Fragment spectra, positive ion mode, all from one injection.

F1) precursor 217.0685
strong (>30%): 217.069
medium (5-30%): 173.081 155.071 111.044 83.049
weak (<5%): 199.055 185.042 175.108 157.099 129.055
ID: Ion C7H14NaO6+, likely [M+Na]+ of C7H14O6; structure open. Elutes at 0.8 min.

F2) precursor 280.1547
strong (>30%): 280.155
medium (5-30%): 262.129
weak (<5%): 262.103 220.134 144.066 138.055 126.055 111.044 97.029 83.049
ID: Tentative composition C15H22NO4+. Estimated probability 0.69. Elutes at 0.8 min.
Peak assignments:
- 83.049 C5H7O+ (loss of C10H15NO3)
- 97.029 C5H5O2+ (loss of C10H17NO2)
- 111.044 C6H7O2+ (loss of C9H15NO2)
- 126.055 C6H8NO2+ (loss of C9H14O2)
- 138.055 C7H8NO2+ (loss of C8H14O2)
- 144.066 C6H10NO3+ (loss of C9H12O)
- 220.134 C13H18NO2+ (loss of C2H4O2)
- 280.155 C15H22NO4+ precursor

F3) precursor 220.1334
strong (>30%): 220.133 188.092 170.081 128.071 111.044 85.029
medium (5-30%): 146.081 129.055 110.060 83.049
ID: Ion C13H18NO2+, likely [M+H]+ of C13H17NO2; structure open. Estimated probability 0.79. Elutes at 1.0 min.
Peak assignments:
- 83.049 C5H7O+ (loss of C8H11NO)
- 85.029 C4H5O2+ (loss of C9H13N)
- 110.060 C6H8NO+ (loss of C7H10O)
- 111.044 C6H7O2+ (loss of C7H11N)
- 128.071 C6H10NO2+ (loss of C7H8)
- 220.133 C13H18NO2+ precursor

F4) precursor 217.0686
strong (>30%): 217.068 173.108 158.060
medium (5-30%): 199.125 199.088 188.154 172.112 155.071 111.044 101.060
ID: Tentative composition C7H14NaO6+. This scan alone may not settle the call. Elutes at 0.7 min.

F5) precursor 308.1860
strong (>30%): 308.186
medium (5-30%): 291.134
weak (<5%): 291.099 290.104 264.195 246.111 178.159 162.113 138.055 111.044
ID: Tentative composition C17H26NO4+. Elutes at 0.7 min.

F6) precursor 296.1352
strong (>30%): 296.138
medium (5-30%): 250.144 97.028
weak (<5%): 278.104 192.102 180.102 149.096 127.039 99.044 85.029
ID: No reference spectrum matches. Formula: undetermined. Low-mass fragments fit 99.044 C5H7O2+, 97.028 C5H5O2+, 85.029 C4H5O2+. Elutes at 0.8 min.

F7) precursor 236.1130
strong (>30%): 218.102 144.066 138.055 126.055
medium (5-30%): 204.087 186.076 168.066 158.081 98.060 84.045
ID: Likely Methyl 2-acetamido-2-deoxy-glucopyranoside, COC1OC(CO)C(O)C(O)C1NC(C)=O or a close isomer (C9H17NO6, [M+H]+). Class: Organooxygen compounds. Estimated probability 0.77. Elutes at 0.9 min.
Peak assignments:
- 84.045 C4H6NO+ (loss of C5H12O5)
- 98.060 C5H8NO+ (loss of C4H10O5)
- 126.055 C6H8NO2+ (loss of C3H10O4)
- 138.055 C7H8NO2+ (loss of C2H10O4)
- 144.066 C6H10NO3+ (loss of C3H8O3)
- 158.081 C7H12NO3+ (loss of C2H6O3)
- 168.066 C8H10NO3+ (loss of CH8O3)
- 186.076 C8H12NO4+ (loss of CH6O2)
- 204.087 C8H14NO5+ (loss of CH4O)
- 218.102 C9H16NO5+ (loss of H2O)

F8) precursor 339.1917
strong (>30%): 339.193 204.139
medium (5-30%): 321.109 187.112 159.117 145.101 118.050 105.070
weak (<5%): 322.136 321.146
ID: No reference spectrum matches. Formula candidates: C17H27N2O5+ (score 0.90, explains 58%). Top candidate: [M+H]+ of C17H26N2O5. Assuming C17H27N2O5+: assigned ions: 204.139 C13H18NO+, 187.112 C13H15O+, 159.117 C12H15+, 118.050 C4H8NO3+, 105.070 C8H9+. Elutes at 1.0 min.

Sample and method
Source given for the study: Ocean Environmental Samples
Acquired on: Q Exactive
Sample metadata: method: Q Exactive
Data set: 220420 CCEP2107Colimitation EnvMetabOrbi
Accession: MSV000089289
